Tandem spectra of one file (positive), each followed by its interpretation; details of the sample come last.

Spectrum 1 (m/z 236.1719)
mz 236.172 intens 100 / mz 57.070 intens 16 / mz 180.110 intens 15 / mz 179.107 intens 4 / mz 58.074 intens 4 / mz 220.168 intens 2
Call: Mass differences fit C4H8 to 180.110. By mass alone: 57.070 C4H9+. Formula: undetermined. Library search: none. Retention 436 s.

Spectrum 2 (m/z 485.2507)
mz 485.250 intens 100 = C26H38NaO7+ (precursor) / mz 57.070 intens 41 = C4H9+ / mz 369.167 intens 19 = C20H26NaO5+ / mz 429.188 intens 18 = C22H30NaO7+ loss of C4H8 / mz 285.145 intens 15 / mz 151.112 intens 9 = C10H15O+ / mz 199.110 intens 9 = C12H16NaO+ / mz 83.010 intens 6 = C2H4NaO2+ / mz 320.747 intens 6 / mz 258.155 intens 5 / mz 179.106 intens 5 = C11H15O2+ / mz 346.992 intens 5 / mz 189.089 intens 5 = C10H14NaO2+ / mz 98.976 intens 4
Call: Best ion formula, uncertain: C26H38NaO7+. Retention 416 s.

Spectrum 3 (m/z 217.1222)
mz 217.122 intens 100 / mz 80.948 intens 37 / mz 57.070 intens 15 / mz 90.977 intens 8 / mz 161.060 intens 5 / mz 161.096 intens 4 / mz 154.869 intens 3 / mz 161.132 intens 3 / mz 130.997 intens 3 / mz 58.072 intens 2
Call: Best ion formula, uncertain: C14H17O2+. This ion alone may not settle the call. Retention 423 s.

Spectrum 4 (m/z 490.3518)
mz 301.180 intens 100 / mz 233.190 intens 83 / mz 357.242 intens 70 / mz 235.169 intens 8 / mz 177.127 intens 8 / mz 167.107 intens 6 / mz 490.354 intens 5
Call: Ranked ion formulas (unconfirmed): C29H48NO5+, score 0.84. Assuming C29H48NO5+: main product ions: 357.242 C23H33O3+, 301.180 C19H25O3+, 235.169 C15H23O2+, 233.190 C16H25O+, 177.127 C12H17O+, 167.107 C10H15O2+. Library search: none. Retention 427 s.

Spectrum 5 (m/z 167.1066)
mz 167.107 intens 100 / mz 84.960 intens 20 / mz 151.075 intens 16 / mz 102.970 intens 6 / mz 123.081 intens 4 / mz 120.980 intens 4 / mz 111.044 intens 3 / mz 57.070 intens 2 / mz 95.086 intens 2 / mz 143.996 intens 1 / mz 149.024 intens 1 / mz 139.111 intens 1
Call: C10H15O2+; most likely C10H14O2 as [M+H]+. No structure assigned. Retention 427 s.

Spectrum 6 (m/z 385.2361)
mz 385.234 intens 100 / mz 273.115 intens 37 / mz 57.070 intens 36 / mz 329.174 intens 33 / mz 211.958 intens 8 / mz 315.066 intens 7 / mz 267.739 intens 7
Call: Best ion formula, uncertain: C22H34NaO4+. Retention 437 s.

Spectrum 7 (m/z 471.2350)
mz 471.233 intens 100 = C25H36NaO7+ (precursor) / mz 57.070 intens 19 = C4H9+ / mz 385.197 intens 15 = C21H30NaO5+ loss of C4H6O2 / mz 345.166 intens 14 = C18H26NaO5+ / mz 329.135 intens 12 = C17H22NaO5+ / mz 246.121 intens 10 / mz 289.143 intens 9 = C17H21O4+ / mz 259.170 intens 8 / mz 317.172 intens 7 = C17H26NaO4+ / mz 383.217 intens 7 / mz 332.057 intens 6 / mz 97.859 intens 5 / mz 53.065 intens 5
Call: Best ion formula, uncertain: C25H36NaO7+. Retention 430 s.
Possible structures for C25H36O7 [M+Na]+ (probability): COc1cc(C(=O)OC2CC(C)=CCCC3(C)OC3C(O)C2C(C)C)cc(OC)c1OC 0.14 | other 0.86

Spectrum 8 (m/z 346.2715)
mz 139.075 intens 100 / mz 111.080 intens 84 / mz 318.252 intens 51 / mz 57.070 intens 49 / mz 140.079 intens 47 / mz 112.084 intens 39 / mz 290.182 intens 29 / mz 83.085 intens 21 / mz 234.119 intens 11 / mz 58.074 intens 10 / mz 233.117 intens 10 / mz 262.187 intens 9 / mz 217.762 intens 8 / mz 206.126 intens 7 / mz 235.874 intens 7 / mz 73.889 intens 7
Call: By mass alone: 139.075 C8H11O2+, 111.080 C7H11O+, 83.085 C6H11+, 57.070 C4H9+. Formula: undetermined. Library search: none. Retention 418 s.

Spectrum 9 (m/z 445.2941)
mz 233.190 intens 100 = C16H25O+ / mz 301.180 intens 86 = C19H25O3+ / mz 357.243 intens 43 = C23H33O3+ loss of C4H8O2 / mz 57.070 intens 9 = C4H9+ / mz 401.230 intens 8 / mz 177.127 intens 5 = C12H17O+ / mz 233.154 intens 4 = C15H21O2+
Call: C27H41O5+; most likely C27H40O5 as [M+H]+. No structure assigned. This scan alone may not settle the call. Retention 435 s.

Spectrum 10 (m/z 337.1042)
mz 337.104 intens 100 = C18H18NaO5+ (precursor) / mz 320.302 intens 46 / mz 81.070 intens 35 = C6H9+ / mz 64.978 intens 35 / mz 95.085 intens 31 = C7H11+ / mz 83.086 intens 25 = C6H11+ / mz 57.070 intens 22 = C4H9+ / mz 69.070 intens 22 = C5H9+ / mz 109.101 intens 20 = C8H13+ / mz 302.293 intens 18 / mz 67.055 intens 16 = C5H7+ / mz 96.089 intens 13 / mz 97.101 intens 13 = C7H13+ / mz 123.117 intens 13 / mz 121.101 intens 13 = C9H13+ / mz 55.055 intens 12 = C4H7+ / mz 84.089 intens 10 / mz 111.117 intens 9 / mz 82.073 intens 7 / mz 110.104 intens 7 / mz 135.117 intens 7 = C10H15+ / mz 91.054 intens 6 = C7H7+
Call: Best ion formula, uncertain: C18H18NaO5+. Retention 432 s.

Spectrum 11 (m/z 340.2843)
mz 340.284 intens 100 = C20H38NO3+ (precursor) / mz 298.274 intens 46 = C18H36NO2+ loss of C2H2O / mz 60.045 intens 32 = C2H6NO+ / mz 280.264 intens 19 = C18H34NO+ loss of C2H4O2 / mz 142.159 intens 13 = C9H20N+ / mz 83.086 intens 12 = C6H11+ / mz 69.070 intens 12 = C5H9+ / mz 263.236 intens 10 = C18H31O+ loss of C2H7NO2 / mz 97.101 intens 9 = C7H13+ / mz 81.070 intens 8 = C6H9+ / mz 109.101 intens 7 = C8H13+ / mz 95.086 intens 7 = C7H11+ / mz 111.117 intens 6 = C8H15+ / mz 67.054 intens 6 = C5H7+ / mz 55.055 intens 6 = C4H7+ / mz 154.122 intens 6 = C9H16NO+ / mz 175.148 intens 5 = C13H19+ / mz 245.226 intens 4 = C18H29+ loss of C2H9NO3 / mz 57.070 intens 4 = C4H9+ / mz 133.101 intens 4 = C10H13+ / mz 123.117 intens 4 = C9H15+ / mz 164.028 intens 3
Call: C20H38NO3+; most likely C20H37NO3 as [M+H]+. No structure assigned. Likely class: Fatty Acyls. Retention 437 s.

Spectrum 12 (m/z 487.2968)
mz 375.172 intens 100 = C21H28O4P+ / mz 319.109 intens 55 = C17H20O4P+ / mz 57.070 intens 47 = C4H9+ / mz 263.047 intens 46 = C13H12O4P+ / mz 431.235 intens 14 = C25H36O4P+ loss of C4H8
Call: Tentatively CC(C)(C)c1cc2c(c(C(C)(C)C)c1)OP(=O)(O)Oc1c(cc(C(C)(C)C)cc1C(C)(C)C)C2 (C29H43O4P, [M+H]+). Likely class: Organic phosphoric acids and derivatives. Retention 438 s.
Possible structures for C29H43O4P [M+H]+ (probability): CC(C)(C)c1cc2c(c(C(C)(C)C)c1)OP(=O)(O)Oc1c(cc(C(C)(C)C)cc1C(C)(C)C)C2 0.53 | CC(C)(C)c1ccc2c(C(C)(C)C)c1Cc1c(C(C)(C)C)ccc(c1C(C)(C)C)OP(=O)(O)O2 0.04 | COP1(=O)Oc2c(cc(C(C)(C)C)cc2C(C)(C)C)-c2cc(C(C)(C)C)cc(C(C)(C)C)c2O1 0.04 | CC(C)(C)c1cc2c(c(C(C)(C)C)c1)Cc1c(cc(C(C)(C)C)cc1C(C)(C)C)OP(=O)(O)O2 0.04 | other 0.35

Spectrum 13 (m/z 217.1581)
mz 217.159 intens 100 = C15H21O+ (precursor) / mz 80.948 intens 17 / mz 57.070 intens 13 = C4H9+ / mz 189.127 intens 11 = C13H17O+ loss of C2H4 / mz 174.104 intens 8 = C12H14O+• / mz 171.116 intens 6 = C13H15+ loss of C2H6O / mz 161.132 intens 6 = C12H17+ loss of C3H4O / mz 90.977 intens 5 / mz 159.081 intens 5 = C11H11O+ loss of C4H10 / mz 161.096 intens 5 = C11H13O+ loss of C4H8 / mz 133.064 intens 4 = C9H9O+ loss of C6H12 / mz 202.098 intens 4 / mz 199.111 intens 4 / mz 119.085 intens 4 = C9H11+ loss of C6H10O / mz 133.101 intens 3 = C10H13+ loss of C5H8O / mz 147.117 intens 3 = C11H15+ loss of C4H6O / mz 147.080 intens 3 = C10H11O+ loss of C5H10 / mz 156.094 intens 3 = C12H12+• / mz 91.054 intens 3 = C7H7+ / mz 161.059 intens 2 / mz 107.050 intens 2 = C7H7O+ / mz 131.085 intens 2 = C10H11+ loss of C5H10O
Call: Best ion formula, uncertain: C15H21O+. Retention 427 s.

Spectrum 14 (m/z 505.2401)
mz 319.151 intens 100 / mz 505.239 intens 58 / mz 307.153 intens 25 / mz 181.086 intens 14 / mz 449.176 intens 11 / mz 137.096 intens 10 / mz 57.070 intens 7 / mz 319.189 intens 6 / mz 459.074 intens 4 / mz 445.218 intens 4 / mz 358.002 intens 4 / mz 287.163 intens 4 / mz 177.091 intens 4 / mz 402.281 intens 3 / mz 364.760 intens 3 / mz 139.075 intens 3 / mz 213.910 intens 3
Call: Mass differences fit C4H8 to 449.176. By mass alone: 137.096 C9H13O+, 57.070 C4H9+. Formula: undetermined. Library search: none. Retention 429 s.

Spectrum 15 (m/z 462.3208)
mz 233.190 intens 100 = C16H25O+ / mz 301.180 intens 84 = C19H25O3+ / mz 357.242 intens 42 = C23H33O3+ / mz 177.128 intens 5 = C12H17O+
Call: Best ion formula, uncertain: C27H44NO5+. Retention 426 s.

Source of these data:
Source given for the study: environmental samples
Mass spectrometer: Q Exactive
Study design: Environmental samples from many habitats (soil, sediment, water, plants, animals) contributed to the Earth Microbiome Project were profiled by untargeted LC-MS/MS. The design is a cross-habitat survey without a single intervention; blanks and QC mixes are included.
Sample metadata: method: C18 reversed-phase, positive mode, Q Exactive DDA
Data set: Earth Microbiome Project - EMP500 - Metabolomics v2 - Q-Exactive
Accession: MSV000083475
